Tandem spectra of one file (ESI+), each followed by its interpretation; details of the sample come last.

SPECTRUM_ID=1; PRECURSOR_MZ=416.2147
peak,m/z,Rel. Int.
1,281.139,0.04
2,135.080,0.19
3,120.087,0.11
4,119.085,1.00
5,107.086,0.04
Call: Small ions: 135.080 C9H11O+, 119.085 C9H11+. Formula: undetermined. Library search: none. Eluted at 5.2 min.

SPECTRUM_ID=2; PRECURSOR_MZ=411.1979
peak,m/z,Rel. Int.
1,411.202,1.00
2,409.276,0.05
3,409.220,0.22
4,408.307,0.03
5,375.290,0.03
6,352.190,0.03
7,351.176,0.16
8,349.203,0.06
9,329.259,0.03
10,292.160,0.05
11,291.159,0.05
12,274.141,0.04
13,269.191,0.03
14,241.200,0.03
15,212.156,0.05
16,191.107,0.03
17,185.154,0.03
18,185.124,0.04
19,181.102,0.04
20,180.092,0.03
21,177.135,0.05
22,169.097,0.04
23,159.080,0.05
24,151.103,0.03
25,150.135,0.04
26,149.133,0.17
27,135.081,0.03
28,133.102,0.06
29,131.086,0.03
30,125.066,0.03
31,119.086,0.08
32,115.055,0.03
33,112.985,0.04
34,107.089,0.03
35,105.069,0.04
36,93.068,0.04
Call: Neutral losses: C2H4O2 to 351.176. Small ions: 149.133 C11H17+, 133.102 C10H13+, 131.086 C10H11+, 119.086 C9H11+, 105.069 C8H9+. Formula: undetermined. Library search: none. Eluted at 5.2 min.

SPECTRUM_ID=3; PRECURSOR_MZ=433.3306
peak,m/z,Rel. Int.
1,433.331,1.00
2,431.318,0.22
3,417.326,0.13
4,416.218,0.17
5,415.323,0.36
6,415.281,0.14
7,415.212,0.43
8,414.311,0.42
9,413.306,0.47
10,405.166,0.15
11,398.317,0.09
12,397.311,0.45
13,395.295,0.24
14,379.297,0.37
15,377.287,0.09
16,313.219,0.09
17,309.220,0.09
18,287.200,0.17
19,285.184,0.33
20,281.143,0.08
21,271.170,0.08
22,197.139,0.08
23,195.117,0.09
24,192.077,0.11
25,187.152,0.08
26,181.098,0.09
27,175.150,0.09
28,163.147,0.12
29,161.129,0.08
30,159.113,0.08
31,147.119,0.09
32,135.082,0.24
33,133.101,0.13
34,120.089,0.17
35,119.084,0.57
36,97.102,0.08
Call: Composition C27H45O4+; not identified further. Eluted at 5.2 min.

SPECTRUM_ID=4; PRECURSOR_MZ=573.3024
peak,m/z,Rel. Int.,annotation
1,571.469,0.07,
2,571.411,0.11,
3,571.361,0.06,
4,570.430,0.09,
5,562.433,0.07,
6,556.300,0.06,
7,555.376,0.07,
8,555.287,0.20,
9,518.398,0.07,
10,447.099,0.08,
11,445.241,0.08,C22H37O9+
12,412.220,0.06,
13,399.294,0.05,
14,396.252,0.06,
15,383.263,0.05,C18H39O8+
16,373.293,0.06,C21H41O5+
17,353.128,0.06,
18,336.156,0.10,
19,335.065,0.06,
20,314.273,0.15,
21,313.274,1.00,C19H37O3+
22,281.018,0.05,
23,255.110,0.06,
24,243.037,0.05,
25,236.154,0.09,
26,213.112,0.05,C11H17O4+
27,207.091,0.13,
28,192.075,0.05,
29,173.016,0.05,
30,159.071,0.05,
31,155.012,0.21,
32,153.960,0.07,
33,145.106,0.06,
34,124.072,0.07,
35,90.060,0.05,
36,89.060,0.05,C4H9O2+
Call: A weak lead: LPI 16:0, C25H49O12P, [M+H]+. Eluted at 5.3 min.

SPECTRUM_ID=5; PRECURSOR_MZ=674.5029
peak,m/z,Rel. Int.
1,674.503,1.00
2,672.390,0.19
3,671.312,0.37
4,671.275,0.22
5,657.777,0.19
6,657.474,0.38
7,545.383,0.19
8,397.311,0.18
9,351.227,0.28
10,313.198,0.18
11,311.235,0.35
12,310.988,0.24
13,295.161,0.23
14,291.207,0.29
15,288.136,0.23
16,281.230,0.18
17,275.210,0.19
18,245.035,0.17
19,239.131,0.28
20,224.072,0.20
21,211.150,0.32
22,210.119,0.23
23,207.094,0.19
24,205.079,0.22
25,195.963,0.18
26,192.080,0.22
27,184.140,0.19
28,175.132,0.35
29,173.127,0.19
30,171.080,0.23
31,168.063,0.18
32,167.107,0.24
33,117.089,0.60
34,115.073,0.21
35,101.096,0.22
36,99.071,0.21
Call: Composition C33H72NO12+; not identified further. A better scan would help confirm this. Eluted at 5.3 min.

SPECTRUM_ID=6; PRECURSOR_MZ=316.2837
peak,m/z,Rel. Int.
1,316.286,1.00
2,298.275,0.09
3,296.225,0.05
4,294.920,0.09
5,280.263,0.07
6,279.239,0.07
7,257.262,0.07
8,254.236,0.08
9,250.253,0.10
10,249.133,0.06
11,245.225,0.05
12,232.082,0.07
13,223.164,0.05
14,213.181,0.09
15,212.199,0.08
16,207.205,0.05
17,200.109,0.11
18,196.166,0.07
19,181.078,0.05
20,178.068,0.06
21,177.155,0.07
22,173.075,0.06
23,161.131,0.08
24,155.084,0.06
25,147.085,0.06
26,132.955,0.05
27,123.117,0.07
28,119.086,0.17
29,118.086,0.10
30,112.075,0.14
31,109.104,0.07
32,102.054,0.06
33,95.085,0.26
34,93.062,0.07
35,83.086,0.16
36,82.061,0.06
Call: Neutral losses: 2 H2O to 280.263. Small ions: 118.086 C5H12NO2+, 95.085 C7H11+, 83.086 C6H11+. Formula: undetermined. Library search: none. Eluted at 5.3 min.

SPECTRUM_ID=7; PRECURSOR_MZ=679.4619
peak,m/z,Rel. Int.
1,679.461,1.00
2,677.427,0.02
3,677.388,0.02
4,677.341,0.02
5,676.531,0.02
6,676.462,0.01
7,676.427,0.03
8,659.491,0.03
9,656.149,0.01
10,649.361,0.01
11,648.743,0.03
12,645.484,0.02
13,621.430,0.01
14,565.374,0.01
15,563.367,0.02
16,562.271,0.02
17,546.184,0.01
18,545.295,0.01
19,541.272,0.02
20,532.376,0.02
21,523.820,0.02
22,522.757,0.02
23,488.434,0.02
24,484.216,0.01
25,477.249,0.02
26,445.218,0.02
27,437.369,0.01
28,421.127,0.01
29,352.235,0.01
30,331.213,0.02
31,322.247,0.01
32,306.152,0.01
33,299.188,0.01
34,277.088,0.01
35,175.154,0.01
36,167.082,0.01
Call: Tentative composition C33H68NaO12+. This ion alone may not settle the call. Eluted at 5.3 min.

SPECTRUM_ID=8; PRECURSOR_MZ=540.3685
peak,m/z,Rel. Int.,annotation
1,540.368,0.94,precursor
2,538.352,0.05,
3,524.361,0.04,
4,523.357,0.09,
5,522.358,0.28,C33H48NO4+ (H2O lost)
6,504.343,0.03,
7,462.338,0.08,
8,369.243,0.06,C24H33O3+
9,367.224,0.02,
10,351.232,0.14,C24H31O2+
11,333.223,0.06,
12,323.236,0.06,C23H31O+
13,264.269,0.03,
14,254.178,0.03,
15,227.145,0.03,
16,207.085,0.02,
17,199.149,0.03,
18,176.118,0.02,
19,173.136,0.03,
20,173.097,0.04,
21,172.131,0.06,
22,167.101,0.02,
23,161.097,0.02,
24,159.118,0.02,
25,159.082,0.02,
26,155.126,0.08,
27,154.122,1.00,C9H16NO+
28,147.118,0.03,
29,147.080,0.06,C10H11O+
30,145.103,0.02,
31,142.026,0.02,
32,135.083,0.03,
33,133.102,0.04,
34,121.064,0.04,
35,119.087,0.02,
Call: Tentative composition C33H50NO5+. Eluted at 5.3 min.

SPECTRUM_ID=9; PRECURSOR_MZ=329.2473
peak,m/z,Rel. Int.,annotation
1,312.243,0.08,
2,311.239,0.35,
3,307.669,0.04,
4,291.157,0.04,
5,266.175,0.04,
6,229.153,0.05,
7,217.160,0.05,
8,215.147,0.09,
9,195.190,0.05,
10,191.180,0.04,
11,178.165,0.07,
12,177.163,0.31,C13H21+
13,175.110,0.05,
14,171.086,0.04,
15,163.147,0.06,C12H19+
16,161.093,0.05,
17,159.079,0.04,
18,149.137,0.06,
19,149.097,0.04,
20,147.079,0.15,C10H11O+
21,137.138,0.04,
22,135.115,0.18,
23,133.100,0.04,
24,133.066,0.05,
25,123.121,0.04,
26,122.066,0.09,
27,121.104,0.07,
28,121.065,1.00,C8H9O+
29,117.070,0.04,C9H9+
30,115.057,0.05,
31,111.112,0.04,
32,109.102,0.10,C8H13+
33,107.092,0.05,
34,95.085,0.15,C7H11+
35,93.068,0.05,
36,81.067,0.11,
Call: Ion C22H33O2+, likely [M+H]+ of C22H32O2; structure open. A better scan would help confirm this. Eluted at 5.3 min.
Candidates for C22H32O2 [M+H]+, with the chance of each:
  CC(CO)C1CCC2C3CCC4=CC(=O)C=CC4(C)C3CCC12C 0.27
  CCC1(C)CC(O)C2(C)CCC3c4ccc(OC)cc4CCC3C12 0.07
  CCCCC12CCC3c4ccc(OC)cc4CCC3C1CCC2O 0.07
  other 0.59

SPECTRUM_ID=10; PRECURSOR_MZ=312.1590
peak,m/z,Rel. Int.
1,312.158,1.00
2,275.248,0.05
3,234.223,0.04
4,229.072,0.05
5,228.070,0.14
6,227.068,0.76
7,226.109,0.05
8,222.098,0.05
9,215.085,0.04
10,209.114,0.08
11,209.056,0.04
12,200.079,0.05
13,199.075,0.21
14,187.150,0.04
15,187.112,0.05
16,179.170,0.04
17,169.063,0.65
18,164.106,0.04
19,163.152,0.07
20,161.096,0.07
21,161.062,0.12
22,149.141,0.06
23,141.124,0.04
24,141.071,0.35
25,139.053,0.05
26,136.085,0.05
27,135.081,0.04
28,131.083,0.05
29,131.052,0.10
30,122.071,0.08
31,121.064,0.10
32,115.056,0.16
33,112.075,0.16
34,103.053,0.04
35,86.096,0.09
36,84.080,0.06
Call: Composition C19H22NO3+; not identified further. Eluted at 5.4 min.

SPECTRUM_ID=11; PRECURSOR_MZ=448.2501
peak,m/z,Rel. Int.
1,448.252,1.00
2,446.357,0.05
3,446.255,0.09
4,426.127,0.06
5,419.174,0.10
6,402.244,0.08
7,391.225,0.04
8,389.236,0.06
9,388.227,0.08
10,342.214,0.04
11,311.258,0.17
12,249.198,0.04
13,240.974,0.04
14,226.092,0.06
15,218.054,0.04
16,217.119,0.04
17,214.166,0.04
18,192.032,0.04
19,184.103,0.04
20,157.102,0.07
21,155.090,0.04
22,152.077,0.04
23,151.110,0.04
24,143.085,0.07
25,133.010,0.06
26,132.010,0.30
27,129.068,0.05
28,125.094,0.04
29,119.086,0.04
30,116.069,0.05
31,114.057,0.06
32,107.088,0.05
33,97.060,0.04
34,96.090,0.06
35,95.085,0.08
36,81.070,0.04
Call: Neutral losses: CH2O2 to 402.244, C2H4O2 to 388.227. Small ions: 143.085 C11H11+, 95.085 C7H11+, 81.070 C6H9+. Formula: undetermined. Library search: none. Eluted at 5.5 min.

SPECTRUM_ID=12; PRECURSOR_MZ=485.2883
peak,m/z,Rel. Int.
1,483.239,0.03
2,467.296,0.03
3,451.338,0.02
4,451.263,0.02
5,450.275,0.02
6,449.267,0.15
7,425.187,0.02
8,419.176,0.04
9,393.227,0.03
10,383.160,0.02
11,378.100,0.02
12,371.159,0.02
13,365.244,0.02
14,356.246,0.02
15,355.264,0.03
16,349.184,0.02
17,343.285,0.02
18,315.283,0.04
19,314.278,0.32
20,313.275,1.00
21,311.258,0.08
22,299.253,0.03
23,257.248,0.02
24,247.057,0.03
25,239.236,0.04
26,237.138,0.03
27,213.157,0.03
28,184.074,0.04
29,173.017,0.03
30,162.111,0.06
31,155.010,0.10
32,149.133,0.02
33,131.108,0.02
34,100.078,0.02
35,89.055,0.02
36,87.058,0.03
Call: Composition C22H46O9P+; not identified further. A better scan would help confirm this. Eluted at 5.5 min.

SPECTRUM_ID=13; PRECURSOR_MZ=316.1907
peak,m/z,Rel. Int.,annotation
1,316.190,1.00,precursor
2,314.127,0.08,
3,306.199,0.07,
4,298.262,0.06,
5,298.183,0.07,
6,297.231,0.05,
7,285.090,0.05,
8,279.207,0.06,
9,265.247,0.05,
10,264.268,0.05,
11,257.193,0.09,
12,256.267,0.06,
13,255.121,0.07,
14,250.250,0.05,
15,248.237,0.07,
16,232.103,0.05,
17,231.099,0.06,
18,201.092,0.11,
19,189.163,0.05,C14H21+
20,183.084,0.06,
21,172.014,0.05,
22,171.069,0.05,
23,168.140,0.05,
24,155.087,0.07,
25,147.119,0.11,
26,141.075,0.06,
27,135.043,0.91,C8H7O2+
28,122.080,0.05,C4H12NO3+
29,113.087,0.07,
30,112.072,0.14,
31,109.100,0.06,C8H13+
32,97.065,0.05,C6H9O+
33,86.095,0.05,
34,86.060,0.10,C4H8NO+
35,83.083,0.06,
36,81.069,0.07,
Call: Ion C19H26NO3+, likely [M+H]+ of C19H25NO3; structure open. Eluted at 5.5 min.
Candidates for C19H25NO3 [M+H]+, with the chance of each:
  piperettine, O=C(CCCCC=Cc1ccc2c(c1)OCO2)N1CCCCC1 0.14
  other 0.86

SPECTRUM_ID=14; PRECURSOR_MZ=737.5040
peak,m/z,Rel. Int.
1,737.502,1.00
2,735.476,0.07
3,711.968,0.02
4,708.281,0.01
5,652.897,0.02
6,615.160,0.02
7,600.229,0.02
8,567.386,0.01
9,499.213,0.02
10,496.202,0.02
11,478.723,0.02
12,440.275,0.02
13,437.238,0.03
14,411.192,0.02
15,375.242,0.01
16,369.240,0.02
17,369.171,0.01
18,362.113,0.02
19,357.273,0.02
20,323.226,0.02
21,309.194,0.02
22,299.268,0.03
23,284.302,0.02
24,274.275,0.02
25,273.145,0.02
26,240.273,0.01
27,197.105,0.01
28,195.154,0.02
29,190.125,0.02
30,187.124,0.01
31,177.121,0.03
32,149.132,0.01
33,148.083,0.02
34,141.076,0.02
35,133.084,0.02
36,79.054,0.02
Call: Tentative composition C36H74NaO13+. This ion alone may not settle the call. Eluted at 5.5 min.

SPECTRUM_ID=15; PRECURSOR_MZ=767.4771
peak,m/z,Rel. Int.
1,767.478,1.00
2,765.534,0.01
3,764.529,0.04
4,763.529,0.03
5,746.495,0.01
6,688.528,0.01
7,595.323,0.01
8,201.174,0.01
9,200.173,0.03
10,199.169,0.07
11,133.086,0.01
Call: Tentatively CCCCCCCCCC(=O)OCCOCCOCCOCCOCCOCCOCCOCCOCCOCCOCCOCCOCCO (C36H72O15, [M+Na]+). Eluted at 5.6 min.

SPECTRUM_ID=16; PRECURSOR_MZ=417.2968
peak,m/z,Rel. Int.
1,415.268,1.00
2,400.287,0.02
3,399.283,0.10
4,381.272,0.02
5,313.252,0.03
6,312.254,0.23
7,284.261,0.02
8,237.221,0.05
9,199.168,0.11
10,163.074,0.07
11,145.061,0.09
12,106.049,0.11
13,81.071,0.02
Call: Tentative composition C21H41N2O6+. A better scan would help confirm this. Much of the strong signal is not assigned to this ion. Eluted at 5.6 min.

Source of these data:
Source: Homo sapiens
MS platform: maXis
Study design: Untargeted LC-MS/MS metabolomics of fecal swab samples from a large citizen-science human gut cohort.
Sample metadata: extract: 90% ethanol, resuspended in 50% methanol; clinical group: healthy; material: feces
Dataset: AmericanGut3K dataset
